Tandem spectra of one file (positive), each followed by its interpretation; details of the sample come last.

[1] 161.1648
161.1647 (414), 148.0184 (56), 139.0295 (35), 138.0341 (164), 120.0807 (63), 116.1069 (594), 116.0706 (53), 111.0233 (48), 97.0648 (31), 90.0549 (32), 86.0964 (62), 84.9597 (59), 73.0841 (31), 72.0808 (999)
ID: Tentatively 2-[2-(dimethylamino)ethoxy]-N,N-dimethylethanamine, CN(C)CCOCCN(C)C (C8H20N2O, [M+H]+). Likely class: Organonitrogen compounds. This scan alone may not settle the call. RT = 0.5 min.
Possible structures for C8H20N2O [M+H]+ (probability): 0.61 2-[2-(dimethylamino)ethoxy]-N,N-dimethylethanamine, CN(C)CCOCCN(C)C | 0.39 other
Assigned peaks: 161.1647 C8H21N2O+ (precursor) | 116.1069 C6H14NO+ (C2H7N lost) | 86.0964 C5H12N+ (C3H9NO lost) | 72.0808 C4H10N+ (C4H11NO lost)

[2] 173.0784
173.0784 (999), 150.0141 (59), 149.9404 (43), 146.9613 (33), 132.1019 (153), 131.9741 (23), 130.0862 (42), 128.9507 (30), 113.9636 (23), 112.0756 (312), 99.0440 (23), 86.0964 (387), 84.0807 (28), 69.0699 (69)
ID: By mass alone: 99.0440 C5H7O2+. RT = 0.5 min

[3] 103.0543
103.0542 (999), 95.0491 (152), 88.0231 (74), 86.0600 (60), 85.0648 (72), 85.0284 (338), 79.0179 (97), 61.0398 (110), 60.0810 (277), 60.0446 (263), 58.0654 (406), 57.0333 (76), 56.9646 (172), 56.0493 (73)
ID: Ion formula probably C8H7+. This spectrum alone may not be enough to confirm it. RT = 0.5 min

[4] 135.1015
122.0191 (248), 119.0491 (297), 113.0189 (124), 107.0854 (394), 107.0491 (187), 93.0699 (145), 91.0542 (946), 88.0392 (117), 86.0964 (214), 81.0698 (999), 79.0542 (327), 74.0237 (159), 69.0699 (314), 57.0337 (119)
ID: Neutral losses: 3 H2O to 81.0698. By mass alone: 86.0964 C5H12N+, 69.0699 C5H9+. RT = 0.5 min

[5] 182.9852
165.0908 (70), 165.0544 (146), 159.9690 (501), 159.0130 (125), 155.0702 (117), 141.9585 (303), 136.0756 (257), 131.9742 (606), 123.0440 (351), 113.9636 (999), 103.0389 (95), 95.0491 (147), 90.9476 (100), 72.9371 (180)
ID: Probably not a sample metabolite as such: iron adduct ion, FeC5H7N2O2+. RT = 0.5 min

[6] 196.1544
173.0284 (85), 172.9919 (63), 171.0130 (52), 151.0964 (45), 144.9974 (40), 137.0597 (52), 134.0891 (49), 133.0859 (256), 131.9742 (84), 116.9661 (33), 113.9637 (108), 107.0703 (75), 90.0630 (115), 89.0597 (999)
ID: Tentatively 2-[2-(2-Ethoxyethoxy)ethoxy]ethanol, CCOCCOCCOCCO (C8H18O4, [M+NH4]+). RT = 0.5 min.
Possible structures for C8H18O4 [M+NH4]+ (probability): 0.52 2-[2-(2-Ethoxyethoxy)ethoxy]ethanol, CCOCCOCCOCCO | 0.48 other
Assigned peaks: 151.0964 C6H15O4+ (C2H7N lost) | 133.0859 C6H13O3+ (C2H9NO lost) | 107.0703 C4H11O3+ (C4H11NO lost) | 89.0597 C4H9O2+

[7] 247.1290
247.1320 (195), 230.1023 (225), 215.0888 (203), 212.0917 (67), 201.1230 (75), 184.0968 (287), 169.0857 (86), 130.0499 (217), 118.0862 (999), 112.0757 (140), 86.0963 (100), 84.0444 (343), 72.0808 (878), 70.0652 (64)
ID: Tentatively gamma-glutamylvaline, CC(C)C(NC(=O)CCC(N)C(=O)O)C(=O)O (C10H18N2O5, [M+H]+). RT = 0.5 min.
Possible structures for C10H18N2O5 [M+H]+ (probability): 0.67 gamma-glutamylvaline, CC(C)C(NC(=O)CCC(N)C(=O)O)C(=O)O | 0.04 2-amino-5-[[(1S)-1-carboxybutyl]amino]-5-oxopentanoic acid, CCCC(NC(=O)CCC(N)C(=O)O)C(=O)O | 0.29 other
Assigned peaks: 230.1023 C10H16NO5+ (NH3 lost) | 212.0917 C10H14NO4+ (H2O + NH3 lost) | 201.1230 C9H17N2O3+ (CH2O2 lost) | 184.0968 C9H14NO3+ (CH5NO2 lost) | 169.0857 C9H13O3+ (CH6N2O2 lost) | 130.0499 C5H8NO3+ | 118.0862 C5H12NO2+ | 112.0757 C6H10NO+ | 86.0963 C5H12N+ | 84.0444 C4H6NO+ | 72.0808 C4H10N+ | 70.0652 C4H8N+

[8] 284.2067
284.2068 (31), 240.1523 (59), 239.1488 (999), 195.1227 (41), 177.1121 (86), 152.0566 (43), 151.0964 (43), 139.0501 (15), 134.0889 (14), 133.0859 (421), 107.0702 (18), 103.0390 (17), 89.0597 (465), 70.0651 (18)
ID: Tentatively 3,6,9,12,15-Pentaoxaheptadecan-1-ol, CCOCCOCCOCCOCCOCCO (C12H26O6, [M+NH4]+). RT = 0.5 min.
Possible structures for C12H26O6 [M+NH4]+ (probability): 0.55 3,6,9,12,15-Pentaoxaheptadecan-1-ol, CCOCCOCCOCCOCCOCCO | 0.45 other
Assigned peaks: 284.2068 C12H30NO6+ (precursor) | 239.1488 C10H23O6+ (C2H7N lost) | 195.1227 C8H19O5+ (C4H11NO lost) | 151.0964 C6H15O4+ | 133.0859 C6H13O3+ | 89.0597 C4H9O2+

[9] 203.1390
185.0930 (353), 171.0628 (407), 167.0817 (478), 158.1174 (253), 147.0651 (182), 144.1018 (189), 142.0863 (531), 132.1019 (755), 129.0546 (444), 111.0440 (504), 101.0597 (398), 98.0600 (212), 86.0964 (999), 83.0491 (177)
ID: C9H19N2O3+; most likely C9H18N2O3 as [M+H]+. No structure assigned. Likely class: Carboxylic acids and derivatives. RT = 0.5 min.
Possible structures for C9H18N2O3 [M+H]+ (probability): 0.13 Ala-Leu, CC(C)CC(NC(=O)C(C)N)C(=O)O | 0.07 H-Beta-Ala-Leu-OH, CC(C)CC(NC(=O)CCN)C(=O)O | 0.80 other
Assigned peaks: 158.1174 C8H16NO2+ (CH3NO lost) | 144.1018 C7H14NO2+ (C2H5NO lost) | 142.0863 C7H12NO2+ (C2H7NO lost) | 132.1019 C6H14NO2+ (C3H5NO lost) | 129.0546 C6H9O3+ (C3H10N2 lost) | 111.0440 C6H7O2+ (C3H12N2O lost) | 101.0597 C5H9O2+ | 98.0600 C5H8NO+ | 86.0964 C5H12N+ | 83.0491 C5H7O+

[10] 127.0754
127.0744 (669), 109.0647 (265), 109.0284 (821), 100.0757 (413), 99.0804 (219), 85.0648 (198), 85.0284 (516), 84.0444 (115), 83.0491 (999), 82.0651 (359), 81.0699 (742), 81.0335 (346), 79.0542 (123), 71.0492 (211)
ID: C7H11O2+; most likely C7H10O2 as [M+H]+. No structure assigned. RT = 0.5 min.
Assigned peaks: 127.0744 C7H11O2+ (precursor) | 109.0647 C7H9O+ (H2O lost) | 99.0804 C6H11O+ (CO lost) | 85.0648 C5H9O+ (C2H2O lost) | 85.0284 C4H5O2+ (C3H6 lost) | 83.0491 C5H7O+ (C2H4O lost) | 81.0699 C6H9+ (CH2O2 lost) | 81.0335 C5H5O+ (C2H6O lost) | 79.0542 C6H7+ (CH4O2 lost) | 71.0492 C4H7O+ (C3H4O lost)

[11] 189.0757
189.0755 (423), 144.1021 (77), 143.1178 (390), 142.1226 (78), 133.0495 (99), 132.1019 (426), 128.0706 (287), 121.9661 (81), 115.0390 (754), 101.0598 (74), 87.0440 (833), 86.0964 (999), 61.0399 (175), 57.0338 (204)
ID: Neutral losses: C5H8O4 to 57.0338. By mass alone: 133.0495 C5H9O4+, 128.0706 C6H10NO2+, 115.0390 C5H7O3+, 101.0598 C5H9O2+, 87.0440 C4H7O2+, 57.0338 C3H5O+. RT = 0.5 min

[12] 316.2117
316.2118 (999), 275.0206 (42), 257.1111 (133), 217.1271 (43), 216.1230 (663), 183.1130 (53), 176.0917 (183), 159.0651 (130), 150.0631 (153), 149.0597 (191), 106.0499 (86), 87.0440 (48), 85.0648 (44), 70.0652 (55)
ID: Ion formula probably C16H30NO5+. RT = 0.5 min.
Possible structures for C16H29NO5 [M+H]+ (probability): 0.42 COC(=O)CCC(=O)OCCN1C(C)(C)CC(O)CC1(C)C | 0.58 other
Assigned peaks: 316.2118 C16H30NO5+ (precursor) | 216.1230 C10H18NO4+ | 176.0917 C7H14NO4+ | 159.0651 C7H11O4+ | 149.0597 C9H9O2+ | 106.0499 C3H8NO3+ | 87.0440 C4H7O2+ | 85.0648 C5H9O+ | 70.0652 C4H8N+

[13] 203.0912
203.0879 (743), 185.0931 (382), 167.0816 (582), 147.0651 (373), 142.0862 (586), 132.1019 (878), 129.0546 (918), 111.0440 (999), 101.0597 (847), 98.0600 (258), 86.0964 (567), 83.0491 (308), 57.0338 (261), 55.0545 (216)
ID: Neutral losses: C6H10O4 to 57.0338. By mass alone: 147.0651 C6H11O4+, 142.0862 C7H12NO2+, 129.0546 C6H9O3+, 111.0440 C6H7O2+, 101.0597 C5H9O2+, 98.0600 C5H8NO+, 83.0491 C5H7O+, 57.0338 C3H5O+, 55.0545 C4H7+. RT = 0.5 min

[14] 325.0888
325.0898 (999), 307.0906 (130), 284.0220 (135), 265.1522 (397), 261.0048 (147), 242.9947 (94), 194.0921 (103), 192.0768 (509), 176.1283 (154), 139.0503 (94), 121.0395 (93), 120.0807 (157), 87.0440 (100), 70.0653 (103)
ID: By mass alone: 139.0503 C6H7N2O2+, 120.0807 C8H10N+, 87.0440 C4H7O2+, 70.0653 C4H8N+. RT = 0.5 min

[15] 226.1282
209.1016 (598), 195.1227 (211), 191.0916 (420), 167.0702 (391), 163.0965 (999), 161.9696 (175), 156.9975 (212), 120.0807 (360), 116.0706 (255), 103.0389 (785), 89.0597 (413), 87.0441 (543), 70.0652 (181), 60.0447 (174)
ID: Ion formula probably C8H20NO6+. RT = 0.6 min.
Assigned peaks: 209.1016 C8H17O6+ (NH3 lost) | 191.0916 C8H15O5+ (H2O + NH3 lost) | 163.0965 C7H15O4+ (CH5NO2 lost) | 116.0706 C5H10NO2+ | 103.0389 C4H7O3+ | 89.0597 C4H9O2+ | 87.0441 C4H7O2+ | 70.0652 C4H8N+ | 60.0447 C2H6NO+

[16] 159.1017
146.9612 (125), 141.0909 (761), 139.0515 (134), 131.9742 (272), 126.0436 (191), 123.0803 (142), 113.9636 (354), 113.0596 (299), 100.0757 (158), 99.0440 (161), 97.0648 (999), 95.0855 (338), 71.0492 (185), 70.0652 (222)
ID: Neutral losses: H2O to 141.0909, 2 H2O to 123.0803, C2H6O to 113.0596, CH2O2 + H2O to 95.0855. By mass alone: 141.0909 C8H13O2+, 113.0596 C6H9O2+, 100.0757 C5H10NO+, 99.0440 C5H7O2+, 97.0648 C6H9O+, 95.0855 C7H11+, 71.0492 C4H7O+. RT = 0.6 min

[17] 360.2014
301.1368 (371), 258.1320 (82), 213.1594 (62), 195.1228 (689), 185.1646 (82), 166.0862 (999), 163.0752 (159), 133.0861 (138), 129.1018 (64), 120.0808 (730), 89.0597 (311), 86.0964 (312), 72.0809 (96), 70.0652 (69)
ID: Candidate ion formulas, none certain: C17H30NO7+ 0.61. Assuming C17H30NO7+: assigned ions: 195.1228 C8H19O5+, 166.0862 C9H12NO2+, 163.0752 C10H11O2+, 133.0861 C6H13O3+, 89.0597 C4H9O2+. RT = 0.6 min

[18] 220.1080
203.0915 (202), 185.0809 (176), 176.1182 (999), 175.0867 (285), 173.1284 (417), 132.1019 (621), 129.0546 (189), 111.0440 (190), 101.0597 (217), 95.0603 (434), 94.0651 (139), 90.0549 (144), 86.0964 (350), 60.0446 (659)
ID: C11H14N3O2+; most likely C11H13N3O2 as [M+H]+. No structure assigned. RT = 0.6 min.
Assigned peaks: 176.1182 C10H14N3+ (CO2 lost) | 175.0867 C10H11N2O+ (CH3NO lost) | 111.0440 C6H7O2+ | 101.0597 C5H9O2+ | 95.0603 C5H7N2+ | 94.0651 C6H8N+ | 90.0549 C3H8NO2+ | 60.0446 C2H6NO+

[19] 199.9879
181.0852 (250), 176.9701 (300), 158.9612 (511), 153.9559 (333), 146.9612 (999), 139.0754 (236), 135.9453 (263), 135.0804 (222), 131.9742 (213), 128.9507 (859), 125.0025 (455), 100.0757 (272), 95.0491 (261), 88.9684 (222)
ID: Probably not a sample metabolite as such: iron adduct ion, FeC5H8N2O3+. RT = 0.6 min

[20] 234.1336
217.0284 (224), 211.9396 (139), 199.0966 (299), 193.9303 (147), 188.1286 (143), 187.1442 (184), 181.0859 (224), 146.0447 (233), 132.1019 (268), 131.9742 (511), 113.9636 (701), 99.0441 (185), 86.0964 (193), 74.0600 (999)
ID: Ion formula probably C10H20NO5+. RT = 0.6 min.
Assigned peaks: 199.0966 C10H15O4+ (H2O + NH3 lost) | 188.1286 C9H18NO3+ (CH2O2 lost) | 181.0859 C10H13O3+ (2 H2O + NH3 lost) | 99.0441 C5H7O2+

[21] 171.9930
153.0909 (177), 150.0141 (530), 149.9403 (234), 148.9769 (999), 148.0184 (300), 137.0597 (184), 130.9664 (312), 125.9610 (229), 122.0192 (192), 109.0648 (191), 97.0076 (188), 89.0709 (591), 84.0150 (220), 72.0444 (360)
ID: Likely inorganic or metal-containing ion. This scan alone may not settle the call. RT = 0.6 min

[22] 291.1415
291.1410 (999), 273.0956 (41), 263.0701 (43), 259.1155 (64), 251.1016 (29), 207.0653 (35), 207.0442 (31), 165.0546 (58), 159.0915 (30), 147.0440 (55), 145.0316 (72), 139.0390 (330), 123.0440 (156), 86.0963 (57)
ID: Neutral losses: CH4O to 259.1155. By mass alone: 123.0440 C7H7O2+, 86.0963 C5H12N+. RT = 0.6 min

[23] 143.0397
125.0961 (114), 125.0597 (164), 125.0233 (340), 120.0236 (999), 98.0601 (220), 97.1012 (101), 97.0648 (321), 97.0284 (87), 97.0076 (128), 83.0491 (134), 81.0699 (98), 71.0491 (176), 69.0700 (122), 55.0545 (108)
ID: By mass alone: 98.0601 C5H8NO+, 97.0648 C6H9O+, 83.0491 C5H7O+, 81.0699 C6H9+, 71.0491 C4H7O+, 69.0700 C5H9+. RT = 0.6 min

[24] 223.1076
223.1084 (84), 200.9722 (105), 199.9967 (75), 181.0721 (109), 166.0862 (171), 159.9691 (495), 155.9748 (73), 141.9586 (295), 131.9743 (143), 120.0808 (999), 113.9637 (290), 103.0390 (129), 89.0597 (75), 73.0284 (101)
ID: Likely Glycyl-phenylalanine, NCC(=O)NC(Cc1ccccc1)C(=O)O or a close isomer (C11H14N2O3, [M+H]+). RT = 0.6 min

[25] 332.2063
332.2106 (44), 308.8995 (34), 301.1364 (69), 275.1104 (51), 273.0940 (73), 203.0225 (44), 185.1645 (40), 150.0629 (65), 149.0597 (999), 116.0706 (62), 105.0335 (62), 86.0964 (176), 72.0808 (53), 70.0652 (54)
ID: C16H30NO6+; most likely C16H26O6 as [M+NH4]+. No structure assigned. This scan alone may not settle the call. RT = 0.6 min.
Assigned peaks: 149.0597 C9H9O2+ | 105.0335 C7H5O+

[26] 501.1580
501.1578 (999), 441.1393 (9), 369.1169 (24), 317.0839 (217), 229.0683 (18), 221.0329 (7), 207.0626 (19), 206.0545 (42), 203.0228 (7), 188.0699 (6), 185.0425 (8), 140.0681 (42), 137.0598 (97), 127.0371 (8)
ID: Tentatively COc1cc(OC)c(OC2OC(COC3OCC(O)(CO)C3O)C(O)C(O)C2O)c(OC)c1 or a related isomer (C20H30O13, [M+Na]+). Likely class: Organooxygen compounds. RT = 0.7 min.
Assigned peaks: 501.1578 C20H30NaO13+ (precursor) | 441.1393 C20H25O11+ (H5NaO2 lost) | 369.1169 C17H21O9+ | 317.0839 C11H18NaO9+ | 229.0683 C8H14NaO6+ | 207.0626 C9H12NaO4+ | 206.0545 C9H11NaO4+• | 137.0598 C8H9O2+

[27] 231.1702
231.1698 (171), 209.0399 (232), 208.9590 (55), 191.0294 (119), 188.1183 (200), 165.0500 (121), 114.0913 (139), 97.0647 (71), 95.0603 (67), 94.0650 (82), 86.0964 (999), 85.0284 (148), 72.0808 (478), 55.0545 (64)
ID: C11H23N2O3+; most likely C11H22N2O3 as [M+H]+. No structure assigned. Likely class: Carboxylic acids and derivatives. RT = 0.7 min.
Possible structures for C11H22N2O3 [M+H]+ (probability): 0.09 Leucylvaline, CC(C)CC(N)C(=O)NC(C(=O)O)C(C)C | 0.03 Valylleucine, CC(C)CC(NC(=O)C(N)C(C)C)C(=O)O | 0.88 other
Assigned peaks: 231.1698 C11H23N2O3+ (precursor) | 114.0913 C6H12NO+ | 97.0647 C6H9O+ | 95.0603 C5H7N2+ | 94.0650 C6H8N+ | 86.0964 C5H12N+ | 85.0284 C4H5O2+ | 72.0808 C4H10N+ | 55.0545 C4H7+

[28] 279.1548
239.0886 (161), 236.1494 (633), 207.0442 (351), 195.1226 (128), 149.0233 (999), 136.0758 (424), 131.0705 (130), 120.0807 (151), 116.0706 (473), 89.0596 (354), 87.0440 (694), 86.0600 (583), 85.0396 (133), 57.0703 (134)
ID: Ion formula probably C11H23N2O6+. Likely class: Carboxylic acids and derivatives. This scan alone may not settle the call. RT = 0.7 min.
Assigned peaks: 236.1494 C10H22NO5+ (HNCO lost) | 195.1226 C8H19O5+ (C3H4N2O lost) | 149.0233 C8H5O3+ | 136.0758 C8H10NO+ | 131.0705 C6H11O3+ | 120.0807 C8H10N+ | 116.0706 C5H10NO2+ | 89.0596 C4H9O2+ | 87.0440 C4H7O2+ | 86.0600 C4H8NO+ | 85.0396 C3H5N2O+ | 57.0703 C4H9+

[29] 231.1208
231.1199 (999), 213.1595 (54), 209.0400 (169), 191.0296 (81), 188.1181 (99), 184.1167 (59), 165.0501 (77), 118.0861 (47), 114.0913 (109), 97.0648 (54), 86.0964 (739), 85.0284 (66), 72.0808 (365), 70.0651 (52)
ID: By mass alone: 114.0913 C6H12NO+, 97.0648 C6H9O+, 86.0964 C5H12N+, 85.0284 C4H5O2+, 72.0808 C4H10N+, 70.0651 C4H8N+. RT = 0.7 min

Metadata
Source given for the study: built environment
MS platform: Q Exactive
Study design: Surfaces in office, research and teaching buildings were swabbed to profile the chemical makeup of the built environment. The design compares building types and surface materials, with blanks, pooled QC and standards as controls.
Sample metadata: surface location: couch_Rarmrest; setting: office building; extract: 50% ethanol; method: C18 positive ESI Q Exactive Plus; material: cloth surface swab
Study: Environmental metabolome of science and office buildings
Tags: built environment
